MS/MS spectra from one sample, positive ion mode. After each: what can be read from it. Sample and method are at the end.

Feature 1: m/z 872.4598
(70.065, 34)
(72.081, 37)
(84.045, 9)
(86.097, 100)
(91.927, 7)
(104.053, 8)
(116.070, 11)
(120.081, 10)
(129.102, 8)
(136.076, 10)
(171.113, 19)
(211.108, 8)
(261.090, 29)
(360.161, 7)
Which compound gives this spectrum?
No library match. Formula: undetermined. Small ions: 116.070 C5H10NO2+, 86.097 C5H12N+, 84.045 C4H6NO+, 72.081 C4H10N+, 70.065 C4H8N+. Commonly read as 86.097 (leucine or isoleucine immonium), 70.065 (proline immonium), though other structures fit. Retention 2.6 min.

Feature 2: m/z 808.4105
(70.065, 100) [C4H8N+]
(72.081, 15) [C4H10N+]
(86.096, 56) [C5H12N+]
(120.081, 16)
(136.076, 23) [C8H10NO+]
(182.081, 12) [C9H12NO3+]
(185.092, 17) [C8H13N2O3+]
(187.144, 38) [C9H19N2O2+]
(213.087, 38) [C9H13N2O4+]
(215.139, 28) [C10H19N2O3+]
(300.117, 17)
(463.183, 7)
(481.193, 46)
(482.194, 8)
Annotation?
Likely formula C37H57N7O13 ([M+H]+, ion C37H58N7O13+). Retention 2.6 min.

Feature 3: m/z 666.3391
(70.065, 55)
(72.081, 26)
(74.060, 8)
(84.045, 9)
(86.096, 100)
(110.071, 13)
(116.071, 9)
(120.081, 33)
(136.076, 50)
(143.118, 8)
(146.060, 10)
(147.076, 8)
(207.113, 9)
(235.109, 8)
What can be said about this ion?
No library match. Formula: undetermined. Small ions: 147.076 C5H11N2O3+, 116.071 C5H10NO2+, 86.096 C5H12N+, 84.045 C4H6NO+, 74.060 C3H8NO+, 72.081 C4H10N+, 70.065 C4H8N+. Commonly read as 86.096 (leucine or isoleucine immonium), 70.065 (proline immonium), though other structures fit. Retention 2.6 min.

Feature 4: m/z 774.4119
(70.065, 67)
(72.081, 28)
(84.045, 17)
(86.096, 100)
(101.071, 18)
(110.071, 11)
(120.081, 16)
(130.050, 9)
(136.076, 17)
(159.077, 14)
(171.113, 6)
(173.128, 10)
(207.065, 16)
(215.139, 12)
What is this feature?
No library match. Formula: undetermined. Small ions: 130.050 C5H8NO3+, 101.071 C4H9N2O+, 86.096 C5H12N+, 84.045 C4H6NO+, 72.081 C4H10N+, 70.065 C4H8N+. Commonly read as 86.096 (leucine or isoleucine immonium), 84.045 (glutamate or glutamine fragment), 70.065 (proline immonium), though other structures fit. Retention 2.6 min.

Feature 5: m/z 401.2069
(72.081, 85) [C4H10N+]
(86.096, 100) [C5H12N+]
(120.081, 25)
(131.070, 16) [C6H11O3+]
(143.118, 27) [C7H15N2O+]
(149.060, 16) [C9H9O2+]
(171.113, 18) [C8H15N2O2+]
(207.113, 32) [C11H15N2O2+]
(220.133, 59) [C13H18NO2+]
(231.170, 19) [C11H23N2O3+]
(236.128, 50) [C13H18NO3+]
(237.159, 43) [C13H21N2O2+]
(253.154, 37) [C13H21N2O3+]
(401.209, 32) [C22H29N2O5+ (precursor)]
Which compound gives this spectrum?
Likely formula C22H28N2O5 ([M+H]+, ion C22H29N2O5+). Retention 2.6 min.
Ranked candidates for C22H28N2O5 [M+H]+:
  O=C(CCc1ccc(O)cc1)NCCCCNC(=O)CCc1ccc(O)c(O)c1 (in silico), p=0.22
  other, p=0.78

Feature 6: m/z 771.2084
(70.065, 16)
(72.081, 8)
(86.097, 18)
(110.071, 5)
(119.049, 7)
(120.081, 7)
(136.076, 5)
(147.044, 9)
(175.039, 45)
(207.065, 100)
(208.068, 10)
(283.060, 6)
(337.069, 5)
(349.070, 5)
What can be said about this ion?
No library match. Formula: undetermined. Small ions: 86.097 C5H12N+, 72.081 C4H10N+, 70.065 C4H8N+. Commonly read as 86.097 (leucine or isoleucine immonium), 70.065 (proline immonium), though other structures fit. Retention 2.6 min.

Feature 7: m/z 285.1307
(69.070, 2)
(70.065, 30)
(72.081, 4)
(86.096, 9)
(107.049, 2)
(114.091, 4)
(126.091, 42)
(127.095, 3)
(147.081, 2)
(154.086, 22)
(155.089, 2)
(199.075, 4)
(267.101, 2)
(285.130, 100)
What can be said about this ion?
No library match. Formula: undetermined. Small ions: 86.096 C5H12N+, 72.081 C4H10N+, 70.065 C4H8N+. Commonly read as 86.096 (leucine or isoleucine immonium), 70.065 (proline immonium), though other structures fit. Retention 2.6 min.

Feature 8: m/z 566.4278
(70.065, 66) [C4H8N+]
(72.081, 33) [C4H10N+]
(74.060, 12) [C3H8NO+]
(84.045, 11) [C4H6NO+]
(84.081, 13) [C5H10N+]
(86.097, 100) [C5H12N+]
(110.071, 22) [C5H8N3+]
(114.091, 24) [C6H12NO+]
(116.070, 15) [C5H10NO2+]
(120.081, 43)
(136.076, 34) [C8H10NO+]
(209.165, 17) [C12H21N2O+]
(548.416, 11) [C30H54N5O4+]
(566.426, 32) [C30H56N5O5+ (precursor)]
What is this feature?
[M+H]+ of C30H55N5O5; best candidate, uncertain: O=C1CCCCCNC(=O)CCCCCNC(=O)CCCCCNC(=O)CCCCCNC(=O)CCCCCN1. A better scan would help confirm this. Retention 2.7 min.
Ranked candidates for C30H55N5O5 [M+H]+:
  O=C1CCCCCNC(=O)CCCCCNC(=O)CCCCCNC(=O)CCCCCNC(=O)CCCCCN1, p=0.50
  other, p=0.50

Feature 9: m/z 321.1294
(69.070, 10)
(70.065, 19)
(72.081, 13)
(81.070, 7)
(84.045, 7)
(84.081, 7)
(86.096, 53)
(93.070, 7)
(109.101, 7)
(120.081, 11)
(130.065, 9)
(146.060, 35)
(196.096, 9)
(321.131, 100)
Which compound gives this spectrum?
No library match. Formula candidates: C12H21N2O8+ (91% of fragment height). The first would be C12H20N2O8 as [M+H]+. Under C12H21N2O8+: fragments: 196.096 C10H14NO3+, 146.060 C9H8NO+, 130.065 C9H8N+, 109.101 C8H13+, 93.070 C7H9+, 86.096 C5H12N+, 84.081 C5H10N+, 84.045 C4H6NO+, 81.070 C6H9+, 72.081 C4H10N+, 70.065 C4H8N+, 69.070 C5H9+. Retention 2.7 min.

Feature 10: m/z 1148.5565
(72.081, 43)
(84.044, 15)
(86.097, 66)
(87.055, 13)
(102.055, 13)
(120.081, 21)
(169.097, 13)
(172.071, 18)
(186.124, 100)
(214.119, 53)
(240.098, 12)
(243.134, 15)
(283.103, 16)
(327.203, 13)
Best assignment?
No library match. Formula: undetermined. Small ions: 172.071 C6H10N3O3+, 102.055 C4H8NO2+, 87.055 C3H7N2O+, 86.097 C5H12N+, 84.044 C4H6NO+, 72.081 C4H10N+. Commonly read as 86.097 (leucine or isoleucine immonium), though other structures fit. Retention 2.7 min.

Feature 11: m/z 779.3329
(70.065, 55) [C4H8N+]
(72.081, 16) [C4H10N+]
(84.045, 9) [C4H6NO+]
(86.097, 32) [C5H12N+]
(87.055, 13) [C3H7N2O+]
(120.081, 100)
(136.076, 9) [C8H10NO+]
(177.102, 10) [C10H13N2O+]
(227.103, 11)
(247.111, 27)
(262.118, 10) [C13H16N3O3+]
(320.124, 8)
(434.168, 9)
(533.234, 10)
What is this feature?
Best ion formula, uncertain: C34H51N8O11S+. Retention 2.7 min.

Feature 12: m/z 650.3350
(70.065, 49) [C4H8N+]
(72.081, 40) [C4H10N+]
(84.045, 14) [C4H6NO+]
(86.096, 100) [C5H12N+]
(100.075, 21) [C5H10NO+]
(110.071, 12) [C5H8N3+]
(116.070, 26) [C5H10NO2+]
(120.081, 48)
(136.076, 22) [C8H10NO+]
(159.092, 13) [C10H11N2+]
(185.165, 11) [C10H21N2O+]
(247.128, 18) [C10H19N2O5+]
(263.139, 14) [C14H19N2O3+]
(360.212, 11) [C16H30N3O6+]
Which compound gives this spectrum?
Best ion formula, uncertain: C31H48N5O10+. A better scan would help confirm this. Retention 2.8 min.

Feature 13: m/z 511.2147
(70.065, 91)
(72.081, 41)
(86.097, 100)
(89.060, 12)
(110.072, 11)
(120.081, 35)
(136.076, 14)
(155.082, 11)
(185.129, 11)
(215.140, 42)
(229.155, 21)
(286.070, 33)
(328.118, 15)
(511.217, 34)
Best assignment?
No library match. Formula: undetermined. Small ions: 136.076 C8H10NO+, 89.060 C4H9O2+, 86.097 C5H12N+, 72.081 C4H10N+, 70.065 C4H8N+. Commonly read as 86.097 (leucine or isoleucine immonium), 70.065 (proline immonium), though other structures fit. Retention 2.8 min.

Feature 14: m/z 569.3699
(70.065, 100) [C4H8N+]
(72.081, 32) [C4H10N+]
(84.044, 11) [C4H6NO+]
(86.096, 80) [C5H12N+]
(120.081, 20)
(136.076, 20) [C8H10NO+]
(183.149, 33) [C10H19N2O+]
(197.128, 12) [C10H17N2O2+]
(211.144, 28) [C11H19N2O2+]
(214.154, 13)
(215.139, 16) [C10H19N2O3+]
(229.154, 24) [C11H21N2O3+]
(242.150, 11) [C11H20N3O3+]
(328.223, 26) [C16H30N3O4+]
Identity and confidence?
Likely formula C27H48N6O7 ([M+H]+, ion C27H49N6O7+). Retention 2.8 min.

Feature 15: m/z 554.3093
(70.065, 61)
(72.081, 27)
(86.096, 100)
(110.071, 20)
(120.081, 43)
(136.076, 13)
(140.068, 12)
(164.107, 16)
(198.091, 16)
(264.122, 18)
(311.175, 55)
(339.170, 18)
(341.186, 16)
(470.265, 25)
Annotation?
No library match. Formula: undetermined. Small ions: 86.096 C5H12N+, 72.081 C4H10N+, 70.065 C4H8N+. Commonly read as 86.096 (leucine or isoleucine immonium), 70.065 (proline immonium), though other structures fit. Retention 2.8 min.

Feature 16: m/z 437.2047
(69.070, 1) [C5H9+]
(70.065, 10) [C4H8N+]
(72.081, 7) [C4H10N+]
(84.044, 2) [C4H6NO+]
(84.081, 3) [C5H10N+]
(86.097, 15) [C5H12N+]
(87.100, 1)
(110.071, 2)
(116.070, 3) [C5H10NO2+]
(120.081, 6)
(136.076, 1) [C8H10NO+]
(180.102, 3) [C10H14NO2+]
(276.134, 4) [C14H21NaO4+•]
(437.205, 100) [C23H30N2NaO5+ (precursor)]
What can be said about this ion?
Likely formula C23H30N2O5 ([M+Na]+, ion C23H30N2NaO5+). Another ion of the same compound would help confirm this. Retention 2.8 min.

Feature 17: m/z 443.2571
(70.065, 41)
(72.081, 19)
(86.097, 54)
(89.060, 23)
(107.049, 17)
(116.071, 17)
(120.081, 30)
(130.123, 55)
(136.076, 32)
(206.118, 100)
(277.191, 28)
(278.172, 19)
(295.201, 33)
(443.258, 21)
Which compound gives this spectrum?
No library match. Formula candidates: C22H39N2O5S+ (95% of fragment height). Small ions: 116.071 C5H10NO2+, 89.060 C4H9O2+, 86.097 C5H12N+, 72.081 C4H10N+, 70.065 C4H8N+. Commonly read as 89.060 (polyethylene glycol unit), 86.097 (leucine or isoleucine immonium), 70.065 (proline immonium), though other structures fit. Retention 2.8 min.

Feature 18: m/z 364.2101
(57.070, 12) [C4H9+]
(70.065, 43) [C4H8N+]
(72.081, 13) [C4H10N+]
(81.070, 6) [C6H9+]
(86.097, 34) [C5H12N+]
(110.071, 5)
(116.071, 8) [C5H10NO2+]
(120.081, 13)
(149.023, 6) [C8H5O3+]
(159.092, 6)
(233.115, 9)
(251.124, 14)
(346.200, 33) [C20H28NO4+]
(364.210, 100) [C20H30NO5+ (precursor)]
Annotation?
Best ion formula, uncertain: C20H30NO5+. A better scan would help confirm this. Retention 2.8 min.

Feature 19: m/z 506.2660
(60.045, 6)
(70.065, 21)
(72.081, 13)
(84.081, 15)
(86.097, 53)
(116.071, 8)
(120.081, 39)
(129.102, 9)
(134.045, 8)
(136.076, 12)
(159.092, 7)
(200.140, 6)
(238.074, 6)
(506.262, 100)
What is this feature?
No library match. Formula: undetermined. Small ions: 159.092 C10H11N2+, 116.071 C5H10NO2+, 86.097 C5H12N+, 84.081 C5H10N+, 72.081 C4H10N+, 70.065 C4H8N+, 60.045 C2H6NO+. Commonly read as 86.097 (leucine or isoleucine immonium), 84.081 (lysine or pipecolate immonium), 70.065 (proline immonium), though other structures fit. Retention 2.8 min.

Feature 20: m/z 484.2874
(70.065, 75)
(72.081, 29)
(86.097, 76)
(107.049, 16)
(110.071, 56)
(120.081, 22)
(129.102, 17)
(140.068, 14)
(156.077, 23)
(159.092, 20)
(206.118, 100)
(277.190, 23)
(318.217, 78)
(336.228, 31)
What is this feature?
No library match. Formula: undetermined. Small ions: 159.092 C10H11N2+, 86.097 C5H12N+, 72.081 C4H10N+, 70.065 C4H8N+. Commonly read as 159.092 (tryptophan immonium), 86.097 (leucine or isoleucine immonium), 70.065 (proline immonium), though other structures fit. Retention 2.9 min.

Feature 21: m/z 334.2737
(58.066, 9) [C3H8N+]
(70.065, 3) [C4H8N+]
(81.070, 3) [C6H9+]
(86.096, 6) [C5H12N+]
(91.054, 37) [C7H7+]
(92.058, 3)
(120.081, 2)
(133.065, 2) [C9H9O+]
(149.059, 2) [C9H9O2+]
(226.216, 10) [C14H28NO+]
(227.220, 2)
(242.211, 19) [C14H28NO2+]
(243.214, 4)
(334.274, 100) [C21H36NO2+ (precursor)]
Annotation?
Likely formula C21H36NO2 ([M]+, ion C21H36NO2+). Retention 2.9 min.
Ranked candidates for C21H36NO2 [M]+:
  C[N+](C)(CCCCCCCCCCCC(=O)O)Cc1ccccc1 (in silico), p=0.22
  other, p=0.78

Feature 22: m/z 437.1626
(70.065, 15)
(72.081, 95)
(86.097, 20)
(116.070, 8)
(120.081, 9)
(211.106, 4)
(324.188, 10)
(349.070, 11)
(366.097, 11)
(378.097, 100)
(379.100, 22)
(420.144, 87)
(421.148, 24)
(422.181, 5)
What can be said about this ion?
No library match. Formula: undetermined. Small ions: 116.070 C5H10NO2+, 86.097 C5H12N+, 72.081 C4H10N+, 70.065 C4H8N+. Commonly read as 86.097 (leucine or isoleucine immonium), 70.065 (proline immonium), though other structures fit. Retention 2.9 min.

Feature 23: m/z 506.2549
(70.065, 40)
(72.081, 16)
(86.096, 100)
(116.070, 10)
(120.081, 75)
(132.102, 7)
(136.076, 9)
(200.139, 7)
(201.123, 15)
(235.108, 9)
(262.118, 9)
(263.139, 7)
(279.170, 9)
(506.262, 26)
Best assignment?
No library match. Formula: undetermined. Small ions: 116.070 C5H10NO2+, 86.096 C5H12N+, 72.081 C4H10N+, 70.065 C4H8N+. Commonly read as 86.096 (leucine or isoleucine immonium), 70.065 (proline immonium), though other structures fit. Retention 3.0 min.

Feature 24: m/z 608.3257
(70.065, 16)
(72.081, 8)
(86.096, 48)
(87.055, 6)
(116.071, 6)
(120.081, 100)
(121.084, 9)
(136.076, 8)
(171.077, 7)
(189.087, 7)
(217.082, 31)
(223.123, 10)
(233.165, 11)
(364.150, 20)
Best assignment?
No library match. Formula: undetermined. Small ions: 116.071 C5H10NO2+, 87.055 C3H7N2O+, 86.096 C5H12N+, 72.081 C4H10N+, 70.065 C4H8N+. Commonly read as 86.096 (leucine or isoleucine immonium), 70.065 (proline immonium), though other structures fit. Retention 3.0 min.

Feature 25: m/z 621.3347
(70.065, 63) [C4H8N+]
(72.081, 25) [C4H10N+]
(86.096, 100) [C5H12N+]
(116.071, 34) [C5H10NO2+]
(120.081, 60)
(136.075, 14) [C8H10NO+]
(218.103, 32)
(233.165, 19) [C14H21N2O+]
(234.113, 13) [C13H16NO3+]
(263.139, 32)
(311.174, 23)
(331.185, 30)
(339.170, 14)
(359.182, 16)
Annotation?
Likely formula C31H46N6O6 ([M+Na]+, ion C31H46N6NaO6+). Another ion of the same compound would help confirm this. Retention 3.0 min.

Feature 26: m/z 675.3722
(70.065, 57) [C4H8N+]
(72.081, 12) [C4H10N+]
(86.097, 57) [C5H12N+]
(120.081, 100)
(121.084, 9)
(136.076, 8) [C8H10NO+]
(185.092, 21) [C8H13N2O3+]
(213.087, 21) [C9H13N2O4+]
(215.139, 21) [C10H19N2O3+]
(217.134, 9) [C13H17N2O+]
(233.166, 9) [C14H21N2O+]
(333.062, 11)
(360.155, 32) [C18H22N3O5+]
(473.238, 8) [C24H33N4O6+]
Best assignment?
Likely formula C33H50N6O9 ([M+H]+, ion C33H51N6O9+). A better scan would help confirm this. Retention 3.1 min.

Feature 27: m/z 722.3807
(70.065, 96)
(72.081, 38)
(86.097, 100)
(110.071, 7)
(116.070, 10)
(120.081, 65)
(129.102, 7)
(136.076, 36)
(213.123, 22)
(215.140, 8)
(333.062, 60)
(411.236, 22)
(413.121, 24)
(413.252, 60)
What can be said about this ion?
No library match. Formula: undetermined. Small ions: 116.070 C5H10NO2+, 86.097 C5H12N+, 72.081 C4H10N+, 70.065 C4H8N+. Commonly read as 86.097 (leucine or isoleucine immonium), 70.065 (proline immonium), though other structures fit. Retention 3.1 min.

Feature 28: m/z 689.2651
(70.065, 51) [C4H8N+]
(72.081, 31) [C4H10N+]
(84.081, 7) [C5H10N+]
(86.096, 100) [C5H12N+]
(89.060, 29) [C4H9O2+]
(120.081, 29)
(129.102, 7) [C6H13N2O+]
(136.075, 9) [C8H10NO+]
(159.092, 21) [C10H11N2+]
(159.113, 16) [C7H15N2O2+]
(187.108, 19) [C8H15N2O3+]
(201.123, 8) [C9H17N2O3+]
(333.062, 26)
(689.268, 50) [C35H42N2NaO11+ (precursor)]
Annotation?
Best ion formula, uncertain: C35H42N2NaO11+. Another ion of the same compound would help confirm this. Retention 3.2 min.

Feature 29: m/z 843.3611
(70.065, 15) [C4H8N+]
(72.081, 6) [C4H10N+]
(84.081, 1)
(86.096, 17) [C5H12N+]
(91.926, 2)
(116.070, 1)
(120.081, 5)
(129.102, 2)
(136.076, 3)
(159.092, 2)
(286.172, 1)
(433.173, 100)
(434.176, 21)
(463.185, 6)
What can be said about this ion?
Best ion formula, uncertain: C46H52N4NaO10+. Another ion of the same compound would help confirm this. Retention 3.2 min.

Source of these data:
Species: Mus musculus
MS platform: Q Exactive
Strain: C57BL/6N
Material: feces
Method: C18 UHPLC, Q Exactive, positive mode
Study: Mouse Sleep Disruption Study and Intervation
Tags: Sleep Disruption
